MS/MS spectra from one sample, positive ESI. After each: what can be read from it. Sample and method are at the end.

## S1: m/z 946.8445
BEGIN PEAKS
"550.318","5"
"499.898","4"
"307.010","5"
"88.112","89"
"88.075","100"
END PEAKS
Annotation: Fragments with one fitting formula: 88.112 C5H14N+, 88.075 C4H10NO+. RT 43.4 min.

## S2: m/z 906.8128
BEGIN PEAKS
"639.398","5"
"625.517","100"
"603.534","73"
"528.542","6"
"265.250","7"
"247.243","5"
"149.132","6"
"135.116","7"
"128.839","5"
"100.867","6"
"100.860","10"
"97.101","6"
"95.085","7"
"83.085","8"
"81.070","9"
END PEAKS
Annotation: Fragments with one fitting formula: 149.132 C11H17+, 135.116 C10H15+, 97.101 C7H13+, 95.085 C7H11+, 83.085 C6H11+, 81.070 C6H9+. RT 43.5 min.

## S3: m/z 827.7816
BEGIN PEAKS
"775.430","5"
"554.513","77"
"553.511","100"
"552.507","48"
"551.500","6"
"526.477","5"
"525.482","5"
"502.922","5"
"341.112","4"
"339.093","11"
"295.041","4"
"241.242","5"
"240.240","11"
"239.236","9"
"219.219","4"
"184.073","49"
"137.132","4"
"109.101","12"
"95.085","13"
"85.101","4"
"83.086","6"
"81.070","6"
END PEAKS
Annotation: Fragments with one fitting formula: 109.101 C8H13+, 95.085 C7H11+, 83.086 C6H11+, 81.070 C6H9+. RT 43.5 min.

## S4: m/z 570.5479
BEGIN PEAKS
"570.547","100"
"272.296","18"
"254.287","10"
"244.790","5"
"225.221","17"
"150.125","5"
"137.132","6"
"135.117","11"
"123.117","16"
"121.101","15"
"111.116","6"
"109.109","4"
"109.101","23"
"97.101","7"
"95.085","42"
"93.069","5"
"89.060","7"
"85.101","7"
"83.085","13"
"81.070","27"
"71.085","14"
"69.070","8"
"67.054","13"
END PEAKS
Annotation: Fragments with one fitting formula: 137.132 C10H17+, 123.117 C9H15+, 121.101 C9H13+, 111.116 C8H15+, 109.101 C8H13+, 97.101 C7H13+, 95.085 C7H11+, 93.069 C7H9+, 89.060 C4H9O2+, 85.101 C6H13+, 83.085 C6H11+, 81.070 C6H9+, 71.085 C5H11+, 69.070 C5H9+, 67.054 C5H7+. Tentative formulas, best first: C35H72NO4+ 0.36. RT 43.5 min.

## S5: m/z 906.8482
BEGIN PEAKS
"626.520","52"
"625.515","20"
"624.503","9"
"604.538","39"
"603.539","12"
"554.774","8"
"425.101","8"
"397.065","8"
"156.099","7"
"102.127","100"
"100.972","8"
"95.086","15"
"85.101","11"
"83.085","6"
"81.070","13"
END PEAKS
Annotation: Ion formula probably C57H112NO6+. Estimated probability 0.79. RT 43.5 min.
Fragment ions: 95.086 C7H11+; 85.101 C6H13+; 83.085 C6H11+; 81.070 C6H9+

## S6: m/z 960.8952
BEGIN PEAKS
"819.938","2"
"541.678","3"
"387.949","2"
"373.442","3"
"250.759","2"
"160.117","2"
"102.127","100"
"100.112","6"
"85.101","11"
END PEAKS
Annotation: Ion formula probably C61H118NO6+. Estimated probability 0.80. RT 43.5 min.
Fragment ions: 85.101 C6H13+

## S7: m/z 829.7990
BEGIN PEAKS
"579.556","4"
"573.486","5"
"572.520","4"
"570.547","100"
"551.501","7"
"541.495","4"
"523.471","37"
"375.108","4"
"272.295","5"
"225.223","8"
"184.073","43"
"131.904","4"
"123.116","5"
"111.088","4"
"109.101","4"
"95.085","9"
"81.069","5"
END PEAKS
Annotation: Fragments with one fitting formula: 95.085 C7H11+, 81.069 C6H9+. RT 43.6 min.

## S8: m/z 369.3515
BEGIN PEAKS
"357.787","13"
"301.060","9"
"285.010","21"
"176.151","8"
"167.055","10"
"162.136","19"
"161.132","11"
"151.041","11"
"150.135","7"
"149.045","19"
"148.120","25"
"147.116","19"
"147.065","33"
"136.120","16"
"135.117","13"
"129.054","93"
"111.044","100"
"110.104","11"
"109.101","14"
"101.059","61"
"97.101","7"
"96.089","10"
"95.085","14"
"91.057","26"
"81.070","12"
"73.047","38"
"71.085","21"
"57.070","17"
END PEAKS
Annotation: Ion formula C27H45+; adduct and structure open. May be an in-source fragment. Much of the strong signal is not assigned to this ion. RT 43.6 min.

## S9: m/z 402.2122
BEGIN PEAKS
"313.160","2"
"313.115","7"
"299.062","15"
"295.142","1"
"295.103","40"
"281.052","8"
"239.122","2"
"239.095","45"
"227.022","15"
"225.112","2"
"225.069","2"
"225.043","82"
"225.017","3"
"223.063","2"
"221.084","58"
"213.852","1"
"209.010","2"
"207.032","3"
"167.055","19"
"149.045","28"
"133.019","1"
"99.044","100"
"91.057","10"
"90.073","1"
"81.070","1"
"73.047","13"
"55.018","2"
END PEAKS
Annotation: Reads as siloxane background ion. Estimated probability 0.95. RT 43.6 min.

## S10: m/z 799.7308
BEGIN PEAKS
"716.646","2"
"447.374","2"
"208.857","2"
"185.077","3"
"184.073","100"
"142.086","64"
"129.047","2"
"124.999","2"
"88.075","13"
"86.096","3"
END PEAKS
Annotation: Fragments with one fitting formula: 142.086 C7H12NO2+, 88.075 C4H10NO+. RT 43.6 min.

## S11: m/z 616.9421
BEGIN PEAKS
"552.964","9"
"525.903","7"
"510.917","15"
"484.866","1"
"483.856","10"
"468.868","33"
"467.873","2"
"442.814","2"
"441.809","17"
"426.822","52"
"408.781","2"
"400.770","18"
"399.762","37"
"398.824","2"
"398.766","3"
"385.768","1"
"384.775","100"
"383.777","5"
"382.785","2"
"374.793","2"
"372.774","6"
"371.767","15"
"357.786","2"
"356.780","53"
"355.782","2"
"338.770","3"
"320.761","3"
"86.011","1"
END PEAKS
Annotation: Reads as inorganic or metal-containing ion. Estimated probability 0.80. RT 43.6 min.

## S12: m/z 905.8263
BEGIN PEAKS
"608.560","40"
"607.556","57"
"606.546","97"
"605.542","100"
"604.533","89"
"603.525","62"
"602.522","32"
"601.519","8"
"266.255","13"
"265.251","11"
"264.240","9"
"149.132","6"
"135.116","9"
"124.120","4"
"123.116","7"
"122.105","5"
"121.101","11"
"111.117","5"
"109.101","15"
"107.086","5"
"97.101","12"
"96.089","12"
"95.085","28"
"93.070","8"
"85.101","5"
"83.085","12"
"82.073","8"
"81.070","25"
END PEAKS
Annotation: Ion formula probably C56H109N2O6+. This ion alone may not settle the call. RT 43.6 min.

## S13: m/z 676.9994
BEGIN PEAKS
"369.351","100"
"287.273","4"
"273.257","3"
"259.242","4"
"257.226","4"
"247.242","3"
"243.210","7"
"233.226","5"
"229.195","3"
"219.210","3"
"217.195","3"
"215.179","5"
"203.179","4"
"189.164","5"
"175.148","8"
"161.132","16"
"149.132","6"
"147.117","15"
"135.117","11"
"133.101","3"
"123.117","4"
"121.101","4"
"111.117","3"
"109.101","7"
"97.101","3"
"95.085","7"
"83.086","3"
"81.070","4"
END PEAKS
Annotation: Reads as inorganic or metal-containing ion. This scan alone may not settle the call. Estimated probability 0.75. RT 43.6 min.

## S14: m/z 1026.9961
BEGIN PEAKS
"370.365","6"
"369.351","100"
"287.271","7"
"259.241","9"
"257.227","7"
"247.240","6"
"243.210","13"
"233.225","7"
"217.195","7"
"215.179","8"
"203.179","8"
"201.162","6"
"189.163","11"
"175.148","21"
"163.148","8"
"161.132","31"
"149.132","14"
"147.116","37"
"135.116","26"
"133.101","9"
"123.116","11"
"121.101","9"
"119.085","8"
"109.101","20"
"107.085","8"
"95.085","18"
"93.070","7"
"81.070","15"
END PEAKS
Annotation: Fragments with one fitting formula: 163.148 C12H19+, 161.132 C12H17+, 149.132 C11H17+, 147.116 C11H15+, 135.116 C10H15+, 133.101 C10H13+, 123.116 C9H15+, 121.101 C9H13+, 119.085 C9H11+, 109.101 C8H13+, 107.085 C8H11+, 95.085 C7H11+, 93.070 C7H9+, 81.070 C6H9+. RT 43.7 min.

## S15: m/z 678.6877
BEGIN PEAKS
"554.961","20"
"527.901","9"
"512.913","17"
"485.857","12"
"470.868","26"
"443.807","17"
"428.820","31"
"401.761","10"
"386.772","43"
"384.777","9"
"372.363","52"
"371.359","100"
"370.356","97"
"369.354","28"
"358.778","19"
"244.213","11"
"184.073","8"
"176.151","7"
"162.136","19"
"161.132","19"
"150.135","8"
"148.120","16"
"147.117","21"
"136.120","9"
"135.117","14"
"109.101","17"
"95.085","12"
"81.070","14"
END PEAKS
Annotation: Fragments with one fitting formula: 161.132 C12H17+, 147.117 C11H15+, 135.117 C10H15+, 109.101 C8H13+, 95.085 C7H11+, 81.070 C6H9+. RT 43.7 min.

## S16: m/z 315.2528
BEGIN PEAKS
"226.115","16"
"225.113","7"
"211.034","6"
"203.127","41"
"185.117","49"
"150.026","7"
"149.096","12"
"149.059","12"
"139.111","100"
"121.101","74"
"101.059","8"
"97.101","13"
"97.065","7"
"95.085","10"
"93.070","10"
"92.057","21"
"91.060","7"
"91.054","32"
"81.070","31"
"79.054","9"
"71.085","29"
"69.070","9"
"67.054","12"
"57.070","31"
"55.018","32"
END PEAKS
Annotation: Likely formula C18H34O4 ([M+H]+, ion C18H35O4+). Estimated probability 1.00. RT 43.7 min.
Structure candidates for C18H34O4 [M+H]+, most likely first: 0.30 Dibutyl sebacate, CCCCOC(=O)CCCCCCCCC(=O)OCCCC; 0.05 10-octoxy-10-oxodecanoic acid, CCCCCCCCOC(=O)CCCCCCCCC(=O)O; 0.04 bis(2-methylpropyl) decanedioate, CC(C)COC(=O)CCCCCCCCC(=O)OCC(C)C; 0.04 10-(2-ethylhexoxy)-10-oxodecanoic acid, CCCCC(CC)COC(=O)CCCCCCCCC(=O)O; 0.57 none of these
Fragment ions: 203.127 C10H19O4+ (C8H16 lost); 185.117 C10H17O3+ (C8H18O lost); 149.096 C10H13O+ (C8H22O3 lost); 139.111 C9H15O+ (C9H20O3 lost); 121.101 C9H13+ (C9H22O4 lost); 101.059 C5H9O2+; 97.101 C7H13+; 97.065 C6H9O+; 95.085 C7H11+; 93.070 C7H9+; 91.054 C7H7+; 81.070 C6H9+; 79.054 C6H7+; 71.085 C5H11+; 69.070 C5H9+; 67.054 C5H7+; 57.070 C4H9+; 55.018 C3H3O+

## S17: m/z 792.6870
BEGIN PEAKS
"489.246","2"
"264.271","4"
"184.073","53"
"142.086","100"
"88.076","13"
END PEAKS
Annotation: Fragments with one fitting formula: 142.086 C7H12NO2+, 88.076 C4H10NO+. RT 43.7 min.

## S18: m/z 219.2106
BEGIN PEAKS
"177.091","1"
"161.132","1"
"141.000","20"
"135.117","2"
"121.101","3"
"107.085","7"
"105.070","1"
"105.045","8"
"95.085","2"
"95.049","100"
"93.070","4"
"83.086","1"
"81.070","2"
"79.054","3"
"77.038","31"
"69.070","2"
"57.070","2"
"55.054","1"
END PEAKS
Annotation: Ion formula probably C16H27+. The call may need more than this one scan. Much of the strong signal is not assigned to this ion. RT 43.7 min.

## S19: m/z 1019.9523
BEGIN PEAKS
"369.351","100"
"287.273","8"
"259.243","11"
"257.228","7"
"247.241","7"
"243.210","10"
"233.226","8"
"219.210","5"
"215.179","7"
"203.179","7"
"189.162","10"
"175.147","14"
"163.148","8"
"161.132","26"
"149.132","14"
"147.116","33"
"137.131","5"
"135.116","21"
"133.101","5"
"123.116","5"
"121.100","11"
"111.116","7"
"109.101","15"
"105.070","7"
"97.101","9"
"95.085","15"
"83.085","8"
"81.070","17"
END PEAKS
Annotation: Fragments with one fitting formula: 163.148 C12H19+, 161.132 C12H17+, 149.132 C11H17+, 147.116 C11H15+, 135.116 C10H15+, 133.101 C10H13+, 123.116 C9H15+, 121.100 C9H13+, 111.116 C8H15+, 109.101 C8H13+, 105.070 C8H9+, 97.101 C7H13+, 95.085 C7H11+, 83.085 C6H11+, 81.070 C6H9+. RT 43.7 min.

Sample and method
Organism: Homo sapiens
Acquired on: Orbitrap Eclipse
Study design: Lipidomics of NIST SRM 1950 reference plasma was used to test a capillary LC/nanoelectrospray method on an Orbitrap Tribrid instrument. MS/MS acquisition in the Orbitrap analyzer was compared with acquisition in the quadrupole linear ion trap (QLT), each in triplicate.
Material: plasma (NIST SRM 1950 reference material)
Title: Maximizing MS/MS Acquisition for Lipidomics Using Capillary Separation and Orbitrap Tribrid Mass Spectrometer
